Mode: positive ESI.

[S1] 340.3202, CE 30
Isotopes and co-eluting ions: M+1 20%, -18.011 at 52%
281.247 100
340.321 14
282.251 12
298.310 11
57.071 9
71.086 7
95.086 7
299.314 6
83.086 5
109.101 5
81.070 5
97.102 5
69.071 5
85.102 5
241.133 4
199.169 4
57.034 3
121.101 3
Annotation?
Probably FA 16:1 ester of choline, C21H42NO2, as [M]+. Retention 13.5 min.
Peaks: 57.071: C4H9+; 69.071: C5H9+; 71.086: C5H11+; 81.070: C6H9+; 83.086: C6H11+; 85.102: C6H13+; 95.086: C7H11+; 97.102: C7H13+; 109.101: C8H13+; 281.247: C18H33O2+ loss of C3H9N; 298.310: C19H40NO+ loss of C2H2O; 340.321: C21H42NO2+ (precursor)

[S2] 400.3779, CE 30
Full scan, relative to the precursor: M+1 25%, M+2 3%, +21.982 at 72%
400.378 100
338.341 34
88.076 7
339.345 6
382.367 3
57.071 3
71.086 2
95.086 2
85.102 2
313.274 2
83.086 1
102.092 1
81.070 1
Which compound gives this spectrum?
Tentatively CCCCCCCCC=CCCCCCCCCN(CCO)CCOCCO or a related isomer (C24H49NO3, [M+H]+). Retention 13.5 min.
Peaks: 57.071: C4H9+; 71.086: C5H11+; 83.086: C6H11+; 85.102: C6H13+; 88.076: C4H10NO+; 95.086: C7H11+; 102.092: C5H12NO+; 313.274: C19H37O3+ loss of C5H13N; 338.341: C22H44NO+ loss of C2H6O2; 400.378: C24H50NO3+ (precursor)
Candidates for C24H49NO3 [M+H]+, with the chance of each: CCCCCCCCC=CCCCCCCCCN(CCO)CCOCCO (0.67); something else (0.33)

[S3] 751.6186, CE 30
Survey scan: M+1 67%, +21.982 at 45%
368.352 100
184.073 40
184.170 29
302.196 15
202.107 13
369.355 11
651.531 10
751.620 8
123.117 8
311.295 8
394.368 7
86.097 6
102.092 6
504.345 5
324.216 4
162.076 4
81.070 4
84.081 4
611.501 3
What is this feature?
Low-mass fragments fit 123.117 C9H15+, 102.092 C5H12NO+, 86.097 C5H12N+. Retention 13.5 min.

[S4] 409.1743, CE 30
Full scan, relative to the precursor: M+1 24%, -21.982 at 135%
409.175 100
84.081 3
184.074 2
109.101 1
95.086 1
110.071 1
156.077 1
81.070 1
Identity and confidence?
Low-mass fragments fit 156.077 C6H10N3O2+, 110.071 C5H8N3+, 109.101 C8H13+, 95.086 C7H11+, 84.081 C5H10N+, 81.070 C6H9+. Commonly read as 110.071 (histidine immonium), 84.081 (lysine or pipecolate immonium), though other structures fit. Retention 13.5 min.

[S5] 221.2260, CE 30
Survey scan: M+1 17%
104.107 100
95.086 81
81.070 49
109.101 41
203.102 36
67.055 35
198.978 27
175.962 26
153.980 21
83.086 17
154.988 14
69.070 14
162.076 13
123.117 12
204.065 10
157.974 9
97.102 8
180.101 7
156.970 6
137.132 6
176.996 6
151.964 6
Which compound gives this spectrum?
Composition C16H29+; not identified further. Retention 13.5 min.
Peaks: 67.055: C5H7+ loss of C11H22; 69.070: C5H9+ loss of C11H20; 81.070: C6H9+ loss of C10H20; 83.086: C6H11+ loss of C10H18; 95.086: C7H11+ loss of C9H18; 97.102: C7H13+ loss of C9H16; 109.101: C8H13+ loss of C8H16; 123.117: C9H15+ loss of C7H14; 137.132: C10H17+ loss of C6H12

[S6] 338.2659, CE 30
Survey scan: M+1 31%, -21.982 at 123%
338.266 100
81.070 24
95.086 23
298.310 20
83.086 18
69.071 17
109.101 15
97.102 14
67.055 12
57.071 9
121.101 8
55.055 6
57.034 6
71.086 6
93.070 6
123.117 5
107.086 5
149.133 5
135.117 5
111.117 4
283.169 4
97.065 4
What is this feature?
Low-mass fragments fit 135.117 C10H15+, 123.117 C9H15+, 121.101 C9H13+, 111.117 C8H15+, 109.101 C8H13+, 107.086 C8H11+, 97.102 C7H13+, 97.065 C6H9O+, 95.086 C7H11+, 93.070 C7H9+, 83.086 C6H11+, 81.070 C6H9+, 71.086 C5H11+, 69.071 C5H9+, 67.055 C5H7+. Retention 13.5 min.

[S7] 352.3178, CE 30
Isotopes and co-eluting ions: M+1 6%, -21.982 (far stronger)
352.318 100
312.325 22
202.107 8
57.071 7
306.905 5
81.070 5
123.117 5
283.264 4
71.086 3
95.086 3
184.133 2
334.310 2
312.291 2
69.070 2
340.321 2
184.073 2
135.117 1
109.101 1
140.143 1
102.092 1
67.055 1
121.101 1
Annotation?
Composition C20H43NNaO2+; not identified further. This ion alone may not settle the call. Retention 13.5 min.

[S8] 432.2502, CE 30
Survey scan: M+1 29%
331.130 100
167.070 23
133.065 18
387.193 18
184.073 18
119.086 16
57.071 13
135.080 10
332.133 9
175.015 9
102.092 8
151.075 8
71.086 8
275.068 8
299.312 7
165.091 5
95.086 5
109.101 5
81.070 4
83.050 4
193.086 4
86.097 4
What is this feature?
Ranked ion formulas (unconfirmed): C21H39NO6P+ 0.43. Mass differences fit C2H7N to 387.193. Low-mass fragments fit 119.086 C9H11+, 102.092 C5H12NO+, 95.086 C7H11+, 71.086 C5H11+. Retention 13.5 min.

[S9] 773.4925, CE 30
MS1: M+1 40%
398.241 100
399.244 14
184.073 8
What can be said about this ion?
Tentatively CC(C)(C)C(=O)Nc1cc(NC(=O)C(C)(C)C)cc(NC(=O)C(C)(C)C)c1 (C21H33N3O3, [2M+Na]+). This ion alone may not settle the call. Retention 13.5 min.
Peaks: 184.073: C10H11NNaO+

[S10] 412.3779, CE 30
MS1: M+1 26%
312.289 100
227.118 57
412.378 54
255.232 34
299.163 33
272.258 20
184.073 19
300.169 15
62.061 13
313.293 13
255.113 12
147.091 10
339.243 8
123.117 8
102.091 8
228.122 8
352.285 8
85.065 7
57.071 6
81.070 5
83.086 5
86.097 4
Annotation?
Best ion formula, uncertain: C25H50NO3+. Retention 13.5 min.
Peaks: 57.071: C4H9+; 62.061: C2H8NO+; 81.070: C6H9+; 83.086: C6H11+; 85.065: C5H9O+; 102.091: C5H12NO+; 123.117: C9H15+; 255.232: C16H31O2+ loss of C9H19NO; 272.258: C16H34NO2+ loss of C9H16O; 312.289: C19H38NO2+ loss of C6H12O; 412.378: C25H50NO3+ (precursor)

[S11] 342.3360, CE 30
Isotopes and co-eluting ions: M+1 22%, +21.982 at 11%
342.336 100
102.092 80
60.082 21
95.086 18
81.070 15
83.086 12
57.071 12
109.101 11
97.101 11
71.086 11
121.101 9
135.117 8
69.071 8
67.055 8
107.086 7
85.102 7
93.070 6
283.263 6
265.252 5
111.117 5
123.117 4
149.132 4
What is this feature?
Best ion formula, uncertain: C21H44NO2+. This spectrum alone may not be enough to confirm it. Retention 13.5 min.
Peaks: 57.071: C4H9+; 60.082: C3H10N+; 67.055: C5H7+; 69.071: C5H9+; 71.086: C5H11+; 81.070: C6H9+; 83.086: C6H11+; 85.102: C6H13+; 93.070: C7H9+; 95.086: C7H11+; 97.101: C7H13+; 102.092: C5H12NO+; 107.086: C8H11+; 109.101: C8H13+; 111.117: C8H15+; 121.101: C9H13+; 123.117: C9H15+; 135.117: C10H15+; 149.132: C11H17+ loss of C10H27NO2; 265.252: C18H33O+ loss of C3H11NO; 283.263: C18H35O2+ loss of C3H9N; 342.336: C21H44NO2+ (precursor)

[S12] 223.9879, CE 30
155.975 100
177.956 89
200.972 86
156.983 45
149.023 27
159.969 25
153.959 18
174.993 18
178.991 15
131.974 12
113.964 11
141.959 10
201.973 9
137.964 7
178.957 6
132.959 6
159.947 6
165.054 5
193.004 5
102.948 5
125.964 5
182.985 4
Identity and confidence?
Likely inorganic or metal-containing ion. Retention 13.5 min.

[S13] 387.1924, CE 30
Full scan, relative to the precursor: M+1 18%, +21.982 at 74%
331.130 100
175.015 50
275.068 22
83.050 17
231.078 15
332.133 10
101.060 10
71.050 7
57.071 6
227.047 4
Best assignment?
Best ion formula, uncertain: C21H27N2O5+. Retention 13.5 min.
Peaks: 57.071: C4H9+; 71.050: C4H7O+; 83.050: C5H7O+; 101.060: C5H9O2+; 275.068: C13H11N2O5+ loss of C8H16; 331.130: C17H19N2O5+ loss of C4H8

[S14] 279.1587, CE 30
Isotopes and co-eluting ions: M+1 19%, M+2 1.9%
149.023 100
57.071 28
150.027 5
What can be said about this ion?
Tentatively Dibutyl phthalate, CCCCOC(=O)c1ccccc1C(=O)OCCCC or a related isomer (C16H22O4, [M+H]+). Retention 13.6 min.
Peaks: 57.071: C4H9+; 149.023: C8H5O3+ loss of C8H18O
Candidates for C16H22O4 [M+H]+, with the chance of each: Dibutyl phthalate, CCCCOC(=O)c1ccccc1C(=O)OCCCC (0.55); Diisobutyl phthalate, CC(C)COC(=O)c1ccccc1C(=O)OCC(C)C (0.11); something else (0.34)

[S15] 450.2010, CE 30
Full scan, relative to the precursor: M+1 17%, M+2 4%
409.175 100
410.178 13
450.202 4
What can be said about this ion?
Ranked ion formulas (unconfirmed): C18H33N3O8P+ 0.18. Retention 13.5 min.

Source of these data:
Organism or sample type: Mus musculus
Instrument: Thermo Q Exactive Orbitrap
Method: positive mode
Strain: C57BL/6
Time: day 21 after surgery
Material: kidney
Treatment: sham surgery
Title: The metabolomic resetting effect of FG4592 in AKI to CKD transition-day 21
